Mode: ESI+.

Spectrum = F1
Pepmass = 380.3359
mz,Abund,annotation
89.061,0.179,
107.073,0.021,
133.086,0.178,
151.095,0.040,
177.112,0.071,
195.122,1.000,C8H19O5+
320.196,0.043,
363.310,0.728,C20H43O5+ (NH3 lost)
380.337,0.485,C20H46NO5+ (precursor)
$$$$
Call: [M+NH4]+ of C20H42O5; probably 3,6,9,12-Tetraoxatetracosan-1-ol, CCCCCCCCCCCCOCCOCCOCCOCCO or a near isomer. Retention 104 s.
Structure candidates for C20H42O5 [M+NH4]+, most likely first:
  3,6,9,12-Tetraoxatetracosan-1-ol, CCCCCCCCCCCCOCCOCCOCCOCCO: 79%
  2-[2-[2-[2-(3-methylundecoxy)ethoxy]ethoxy]ethoxy]ethanol, CCCCCCCCC(C)CCOCCOCCOCCOCCO: 4%
  other: 17%

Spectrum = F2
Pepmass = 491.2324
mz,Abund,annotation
117.011,0.021,
147.020,0.032,
165.029,0.097,
183.041,0.182,
211.129,0.131,
229.002,0.399,C5H11O6P2+
239.161,0.075,
268.139,0.038,
275.198,0.030,
303.224,0.026,
303.237,0.032,
379.106,0.072,C15H25O7P2+
435.170,1.000,C19H33O7P2+ (C4H8 lost)
491.232,0.397,C23H41O7P2+ (precursor)
$$$$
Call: Tentative composition C23H41O7P2+. Retention 104 s.

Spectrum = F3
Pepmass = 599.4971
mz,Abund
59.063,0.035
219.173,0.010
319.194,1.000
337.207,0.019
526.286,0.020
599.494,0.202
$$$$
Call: Tentative composition C34H67N2O6+. This ion alone may not settle the call. Retention 107 s.

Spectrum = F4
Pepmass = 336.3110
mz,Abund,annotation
57.072,0.028,
71.091,0.013,
85.102,0.022,
89.061,0.276,
107.073,0.011,
133.085,0.109,
151.096,1.000,C6H15O4+
169.160,0.040,
213.213,0.014,
301.175,0.011,
301.239,0.018,
319.226,0.023,
319.284,0.994,C18H39O4+ (NH3 lost)
336.310,0.535,C18H42NO4+ (precursor)
$$$$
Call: [M+NH4]+ of C18H38O4; probably Triethylene Glycol Monododecyl Ether, CCCCCCCCCCCCOCCOCCOCCO or a near isomer. Retention 111 s.
Structure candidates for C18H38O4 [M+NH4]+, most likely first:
  Triethylene Glycol Monododecyl Ether, CCCCCCCCCCCCOCCOCCOCCO: 80%
  2-[2-[2-(10-methylundecoxy)ethoxy]ethoxy]ethanol, CC(C)CCCCCCCCCOCCOCCOCCO: 3%
  other: 17%

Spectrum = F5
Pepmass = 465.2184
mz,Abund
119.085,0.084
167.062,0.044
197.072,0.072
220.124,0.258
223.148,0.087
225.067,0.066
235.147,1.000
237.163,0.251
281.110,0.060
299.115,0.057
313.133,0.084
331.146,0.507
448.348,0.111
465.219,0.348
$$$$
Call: Small ions: 119.085 C9H11+. Ranked ion formulas (unconfirmed): C28H34O4P+ 0.35. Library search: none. Retention 112 s.

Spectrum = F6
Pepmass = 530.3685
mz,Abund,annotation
125.097,0.014,
171.101,0.054,C9H15O3+
221.153,0.016,
239.165,0.024,
257.175,0.065,C14H25O4+
409.259,0.021,
427.269,0.120,C23H39O7+
513.340,1.000,C28H49O8+ (NH3 lost)
530.367,0.322,C28H52NO8+ (precursor)
$$$$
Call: Likely formula C28H48O8 ([M+NH4]+, ion C28H52NO8+). Retention 112 s.
Structure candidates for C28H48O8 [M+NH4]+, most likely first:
  CC1(C)COC(=O)CCCCCCCC(=O)OCC(C)(C)COC(=O)CCCCCCCC(=O)OC1 (in silico): 14%
  other: 86%

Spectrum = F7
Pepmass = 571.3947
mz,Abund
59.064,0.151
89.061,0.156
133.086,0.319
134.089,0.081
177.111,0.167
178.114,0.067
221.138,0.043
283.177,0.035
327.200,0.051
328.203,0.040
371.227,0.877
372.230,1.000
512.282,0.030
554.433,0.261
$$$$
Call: Tentative composition C30H55N2O8+. This ion alone may not settle the call. Retention 113 s.

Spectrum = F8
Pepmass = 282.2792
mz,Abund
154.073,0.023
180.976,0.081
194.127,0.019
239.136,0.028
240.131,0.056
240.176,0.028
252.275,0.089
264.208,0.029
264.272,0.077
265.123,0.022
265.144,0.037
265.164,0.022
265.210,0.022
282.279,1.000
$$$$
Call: Ion formula C18H36NO+; adduct and structure open. A better scan would help confirm this. Retention 114 s.

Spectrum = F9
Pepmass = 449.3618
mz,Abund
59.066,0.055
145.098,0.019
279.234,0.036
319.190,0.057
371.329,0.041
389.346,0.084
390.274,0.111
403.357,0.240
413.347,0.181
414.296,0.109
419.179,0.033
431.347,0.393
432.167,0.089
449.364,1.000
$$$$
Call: Ion formula C28H49O4+; adduct and structure open. This ion alone may not settle the call. Retention 114 s.

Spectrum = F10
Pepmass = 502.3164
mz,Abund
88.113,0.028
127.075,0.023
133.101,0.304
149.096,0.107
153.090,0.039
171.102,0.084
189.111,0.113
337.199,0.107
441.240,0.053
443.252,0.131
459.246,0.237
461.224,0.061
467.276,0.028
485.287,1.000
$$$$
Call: Ranked ion formulas (unconfirmed): C29H44NO6+ 0.70. If right, neutral C29H40O6, [M+NH4]+. Under C29H44NO6+: main product ions: 485.287 C29H41O6+, 337.199 C19H29O5+, 189.111 C9H17O4+, 171.102 C9H15O3+, 149.096 C10H13O+, 133.101 C10H13+. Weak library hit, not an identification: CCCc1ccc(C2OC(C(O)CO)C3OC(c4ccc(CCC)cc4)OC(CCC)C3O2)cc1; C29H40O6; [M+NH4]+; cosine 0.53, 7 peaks. Retention 114 s.

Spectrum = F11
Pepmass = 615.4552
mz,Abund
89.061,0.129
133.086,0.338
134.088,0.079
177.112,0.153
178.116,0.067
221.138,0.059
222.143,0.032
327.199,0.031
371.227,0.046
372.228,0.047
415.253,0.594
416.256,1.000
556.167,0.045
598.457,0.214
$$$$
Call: Tentative composition C36H64NaO6+. This ion alone may not settle the call. Retention 116 s.

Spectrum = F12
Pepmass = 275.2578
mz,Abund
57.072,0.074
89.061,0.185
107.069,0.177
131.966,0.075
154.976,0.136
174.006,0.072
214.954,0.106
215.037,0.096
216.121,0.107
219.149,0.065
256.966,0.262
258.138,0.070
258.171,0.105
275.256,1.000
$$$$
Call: Tentative composition C16H35O3+. This spectrum alone may not be enough to confirm it. Retention 116 s.

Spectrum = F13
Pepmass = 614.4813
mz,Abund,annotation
89.061,0.021,C4H9O2+
133.086,0.052,C6H13O3+
177.113,0.029,C8H17O4+
221.140,0.011,C10H21O5+
415.252,0.146,C18H39O10+
429.236,0.010,
451.218,0.016,
473.261,0.042,
496.157,0.013,
532.336,0.090,
555.169,0.039,
597.458,0.095,C31H65O10+ (NH3 lost)
612.514,0.013,
614.481,1.000,C31H68NO10+ (precursor)
$$$$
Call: Likely formula C31H64O10 ([M+NH4]+, ion C31H68NO10+). Retention 121 s.
Structure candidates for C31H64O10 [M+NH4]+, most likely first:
  CCCCCCCCCCCCCOCCOCCOCCOCCOCCOCCOCCOCCOCCO: 17%
  CC(C)CCCCCCCCCCOCCOCCOCCOCCOCCOCCOCCOCCOCCO: 7%
  CCCCCCCCCCCC(C)OCCOCCOCCOCCOCCOCCOCCOCCOCCO (in silico): 6%
  other: 70%

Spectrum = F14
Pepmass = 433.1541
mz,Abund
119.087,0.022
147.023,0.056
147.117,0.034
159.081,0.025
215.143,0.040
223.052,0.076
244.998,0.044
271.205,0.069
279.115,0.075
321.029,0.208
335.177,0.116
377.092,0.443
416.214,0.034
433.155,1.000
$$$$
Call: Losses from the precursor: C4H8 to 377.092, H3PO4 to 335.177. Small ions: 147.117 C11H15+. Formula: undetermined. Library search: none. Retention 121 s.

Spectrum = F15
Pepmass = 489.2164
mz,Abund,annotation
129.009,0.012,
147.021,0.126,C5H8O3P+
165.031,0.016,
175.016,0.041,C6H8O4P+
241.057,0.018,
244.995,0.011,
321.026,0.461,
347.083,0.012,
375.349,0.023,
377.091,1.000,C15H23O7P2+
433.153,0.594,C19H31O7P2+ (C4H8 lost)
489.214,0.732,C23H39O7P2+ (precursor)
$$$$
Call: Tentative composition C23H39O7P2+. This ion alone may not settle the call. Retention 122 s.

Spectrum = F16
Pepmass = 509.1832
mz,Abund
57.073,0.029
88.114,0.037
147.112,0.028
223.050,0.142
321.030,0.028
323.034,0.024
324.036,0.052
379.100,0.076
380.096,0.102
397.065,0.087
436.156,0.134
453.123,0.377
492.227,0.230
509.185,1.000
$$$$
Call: Losses from the precursor: C4H8 to 453.123. Small ions: 147.112 C6H15N2O2+. Formula: undetermined. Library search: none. Retention 122 s.

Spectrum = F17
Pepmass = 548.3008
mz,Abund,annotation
119.086,0.521,C9H11+
133.065,0.133,C9H9O+
135.080,0.022,
184.073,0.021,
235.147,0.040,
237.164,0.017,
243.101,0.025,
263.128,0.191,C15H19O4+
307.118,0.075,C16H19O6+
397.201,0.204,C24H29O5+
411.180,0.114,C24H27O6+
489.235,0.037,
531.272,1.000,C33H39O6+ (NH3 lost)
548.302,0.402,C33H42NO6+ (precursor)
$$$$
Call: Likely formula C33H38O6 ([M+NH4]+, ion C33H42NO6+). Retention 122 s.

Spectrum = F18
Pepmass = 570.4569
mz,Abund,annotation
89.060,0.036,C4H9O2+
133.085,0.063,C6H13O3+
177.112,0.044,C8H17O4+
221.138,0.016,C10H21O5+
271.263,0.011,C17H35O2+
327.199,0.014,
371.227,0.239,C16H35O9+
441.270,0.011,
511.280,0.071,
511.357,0.015,
512.356,0.063,
540.317,0.011,
553.424,0.158,
570.454,1.000,C29H64NO9+ (precursor)
$$$$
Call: Likely formula C29H60O9 ([M+NH4]+, ion C29H64NO9+). A better scan would help confirm this. Retention 123 s.
Structure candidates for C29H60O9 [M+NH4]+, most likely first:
  CCCCCCCCCCCC(C)OCCOCCOCCOCCOCCOCCOCCOCCO: 19%
  CCCCCCCCCCCCCOCCOCCOCCOCCOCCOCCOCCOCCO: 5%
  other: 76%

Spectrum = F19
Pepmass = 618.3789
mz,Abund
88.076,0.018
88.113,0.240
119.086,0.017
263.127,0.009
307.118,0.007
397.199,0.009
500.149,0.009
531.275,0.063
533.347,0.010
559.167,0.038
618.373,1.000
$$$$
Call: Small ions: 119.086 C9H11+, 88.113 C5H14N+, 88.076 C4H10NO+. Formula: undetermined. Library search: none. Retention 123 s.

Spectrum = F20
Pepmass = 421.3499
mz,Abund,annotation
133.087,0.133,
143.152,0.079,
146.980,0.060,
151.098,0.061,
239.150,1.000,C10H23O6+
256.995,0.106,
279.208,0.055,
279.226,0.083,
287.151,0.056,
320.195,0.265,
361.050,0.063,
361.184,0.266,
379.212,0.064,
385.295,0.097,
$$$$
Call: Likely formula C23H48O6 ([M+H]+, ion C23H49O6+). Class: Organooxygen compounds. A better scan would help confirm this. Retention 124 s.

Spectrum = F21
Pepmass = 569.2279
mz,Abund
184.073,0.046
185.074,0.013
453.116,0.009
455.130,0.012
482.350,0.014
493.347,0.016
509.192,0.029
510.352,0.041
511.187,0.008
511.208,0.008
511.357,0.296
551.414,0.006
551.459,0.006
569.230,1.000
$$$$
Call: Tentative composition C33H38KO6+. This ion alone may not settle the call. Retention 125 s.

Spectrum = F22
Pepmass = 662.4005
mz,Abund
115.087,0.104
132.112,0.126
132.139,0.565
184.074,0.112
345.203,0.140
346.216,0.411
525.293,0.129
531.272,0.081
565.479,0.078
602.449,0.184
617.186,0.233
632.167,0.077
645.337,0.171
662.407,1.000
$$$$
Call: Small ions: 132.139 C7H18NO+, 132.112 C5H14N3O+, 115.087 C5H11N2O+. Formula: undetermined. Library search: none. Retention 125 s.

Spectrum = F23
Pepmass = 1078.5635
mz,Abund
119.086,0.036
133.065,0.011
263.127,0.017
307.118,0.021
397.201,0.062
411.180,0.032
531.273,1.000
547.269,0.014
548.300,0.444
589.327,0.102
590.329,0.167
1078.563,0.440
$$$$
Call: Tentative composition C66H80NO12+. This ion alone may not settle the call. Much of the strong signal is not assigned to this ion. Retention 129 s.

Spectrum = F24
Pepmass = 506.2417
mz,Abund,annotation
147.021,0.096,C5H8O3P+
175.016,0.019,
241.062,0.023,
254.982,0.010,
321.029,0.365,C11H15O7P2+
335.179,0.012,
377.091,1.000,C15H23O7P2+
433.153,0.551,C19H31O7P2+ (C4H11N lost)
489.215,0.908,C23H39O7P2+ (NH3 lost)
506.243,0.275,C23H42NO7P2+ (precursor)
$$$$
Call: Likely formula C23H38O7P2 ([M+NH4]+, ion C23H42NO7P2+). Retention 130 s.
Structure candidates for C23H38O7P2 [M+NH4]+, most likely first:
  CC(C)(C)c1cc(C(C)(C)C)c(OP2OCC3(CO2)COP(=O)(O)OC3)c(C(C)(C)C)c1 (in silico): 18%
  other: 82%

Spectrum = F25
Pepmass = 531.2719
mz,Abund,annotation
91.056,0.009,
119.086,0.436,C9H11+
133.066,0.079,C9H9O+
235.148,0.026,C18H19+
237.166,0.014,
243.100,0.024,C15H15O3+
263.127,0.035,C15H19O4+
307.117,0.040,C16H19O6+
397.200,0.071,C24H29O5+
411.179,0.057,C24H27O6+
472.286,0.045,
495.335,0.013,
514.339,0.011,
531.272,1.000,C33H39O6+ (precursor)
$$$$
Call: Tentative composition C33H39O6+. This ion alone may not settle the call. Retention 130 s.

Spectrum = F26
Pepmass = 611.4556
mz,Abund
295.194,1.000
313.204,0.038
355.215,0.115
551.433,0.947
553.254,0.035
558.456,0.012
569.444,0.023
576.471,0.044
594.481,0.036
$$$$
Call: Losses from the precursor: C2H4O2 to 551.433. Ranked ion formulas (unconfirmed): C41H59N2O2+ 0.13. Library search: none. Retention 131 s.

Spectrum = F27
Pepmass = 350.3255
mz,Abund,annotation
89.061,0.229,
107.071,0.013,
133.085,0.073,
151.097,1.000,C6H15O4+
333.300,0.392,C19H41O4+ (NH3 lost)
350.324,0.431,C19H44NO4+ (precursor)
$$$$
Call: [M+NH4]+ of C19H40O4; a weak lead is 2-[2-(2-tridecoxyethoxy)ethoxy]ethanol, CCCCCCCCCCCCCOCCOCCOCCO or something close to it. Retention 132 s.
Structure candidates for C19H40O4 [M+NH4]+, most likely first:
  2-[2-(2-tridecoxyethoxy)ethoxy]ethanol, CCCCCCCCCCCCCOCCOCCOCCO: 51%
  other: 49%

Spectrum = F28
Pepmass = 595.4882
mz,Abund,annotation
279.215,0.243,C14H31O5+
391.360,0.120,
435.348,0.305,C27H47O4+
449.357,0.113,
517.343,0.130,
535.194,0.124,
535.376,0.146,
536.457,0.120,
559.455,0.200,
559.475,0.427,C36H63O4+ (2 H2O lost)
560.476,0.465,C36H64O4+•
577.479,1.000,C36H65O5+ (H2O lost)
578.492,0.189,C36H66O5+•
595.494,0.998,C36H67O6+ (precursor)
$$$$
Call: Likely formula C36H66O6 ([M+H]+, ion C36H67O6+). A better scan would help confirm this. Retention 133 s.

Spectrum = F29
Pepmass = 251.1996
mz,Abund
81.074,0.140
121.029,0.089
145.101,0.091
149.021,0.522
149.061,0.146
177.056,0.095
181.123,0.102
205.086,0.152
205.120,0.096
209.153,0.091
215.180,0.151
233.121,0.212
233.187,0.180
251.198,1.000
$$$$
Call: Losses from the precursor: 2 H2O to 215.180, C3H6 to 209.153. Formula: undetermined. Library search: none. Retention 134 s.

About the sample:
Species: Homo sapiens
Clinical group: control (non-SIDS death)
Method: positive mode
Material: postmortem serum
Dataset: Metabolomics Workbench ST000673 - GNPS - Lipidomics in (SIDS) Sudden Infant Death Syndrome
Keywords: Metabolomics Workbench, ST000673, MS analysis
